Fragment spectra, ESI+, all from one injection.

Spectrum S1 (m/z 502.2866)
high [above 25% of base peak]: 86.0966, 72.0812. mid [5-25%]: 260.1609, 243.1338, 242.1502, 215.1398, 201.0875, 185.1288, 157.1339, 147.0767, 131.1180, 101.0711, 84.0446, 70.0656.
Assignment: Tentative composition C22H40N5O8+. Retention time: 137 s.
Peak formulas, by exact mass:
m/z 260.1609 C11H22N3O4+
m/z 243.1338 C11H19N2O4+
m/z 242.1502 C11H20N3O3+
m/z 215.1398 C10H19N2O3+
m/z 201.0875 C8H13N2O4+
m/z 185.1288 C9H17N2O2+
m/z 157.1339 C8H17N2O+
m/z 147.0767 C5H11N2O3+
m/z 131.1180 C6H15N2O+
m/z 101.0711 C4H9N2O+
m/z 86.0966 C5H12N+
m/z 84.0446 C4H6NO+
m/z 72.0812 C4H10N+
m/z 70.0656 C4H8N+

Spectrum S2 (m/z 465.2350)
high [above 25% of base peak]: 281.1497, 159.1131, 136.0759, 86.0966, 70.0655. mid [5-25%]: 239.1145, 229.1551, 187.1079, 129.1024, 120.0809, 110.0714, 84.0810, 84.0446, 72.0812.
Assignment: Tentative composition C22H33N4O7+. Retention time: 138 s.
Peak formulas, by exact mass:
m/z 281.1497 C14H21N2O4+
m/z 239.1145 C10H15N4O3+
m/z 229.1551 C11H21N2O3+
m/z 187.1079 C8H15N2O3+
m/z 159.1131 C7H15N2O2+
m/z 136.0759 C8H10NO+
m/z 120.0809 C8H10N+
m/z 110.0714 C5H8N3+
m/z 86.0966 C5H12N+
m/z 84.0810 C5H10N+
m/z 84.0446 C4H6NO+
m/z 72.0812 C4H10N+
m/z 70.0655 C4H8N+

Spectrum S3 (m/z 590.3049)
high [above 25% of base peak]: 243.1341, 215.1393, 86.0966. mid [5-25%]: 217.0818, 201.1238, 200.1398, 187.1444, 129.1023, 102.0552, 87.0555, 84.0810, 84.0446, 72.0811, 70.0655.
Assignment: By mass alone: 102.0552 C4H8NO2+, 87.0555 C3H7N2O+, 86.0966 C5H12N+, 84.0810 C5H10N+, 84.0446 C4H6NO+, 72.0811 C4H10N+, 70.0655 C4H8N+. Often a marker: 86.0966 (leucine or isoleucine immonium), 84.0446 (glutamate or glutamine fragment), 70.0655 (proline immonium); isomers are possible. Retention time: 138 s.

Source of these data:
Organism or sample type: Mus musculus
Acquired on: Q Exactive
Preparation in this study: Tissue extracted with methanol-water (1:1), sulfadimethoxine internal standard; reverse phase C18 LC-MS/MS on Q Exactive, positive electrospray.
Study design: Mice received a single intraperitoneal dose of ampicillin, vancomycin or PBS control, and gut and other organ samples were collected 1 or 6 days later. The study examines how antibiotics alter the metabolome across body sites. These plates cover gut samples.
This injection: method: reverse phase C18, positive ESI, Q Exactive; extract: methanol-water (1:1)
Title: ABX 3D Mouse Plates 1-16
MassIVE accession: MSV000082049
